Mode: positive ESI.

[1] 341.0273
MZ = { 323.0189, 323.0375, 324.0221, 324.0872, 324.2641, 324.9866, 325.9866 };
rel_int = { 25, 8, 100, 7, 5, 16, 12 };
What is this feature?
Formula candidates: C13H13N2O5S2+ (36% of fragment height). Retention time: 1750 s.

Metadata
Source given for the study: environmental samples
Instrument: LTQ Orbitrap Velos Pro
Preparation in this study: Filtered stream water, nano-HPLC on in-house C18 column (ACN/water/formic acid gradient), LTQ Orbitrap Velos Pro, positive ESI, data-dependent top 5 CID MS2.
Material: stream water
Microcosm type: biotic
Time: day 21
Health: hydraulic fracturing impacted
Treatment: DBNPA biocide
Setting: Laurel stream
Title: The impacts of the biocide 2-2-dibromo-3-nitrilopropionamide on microbial community structure and degradation potential in streams impacted by hydraulic fracturing activity
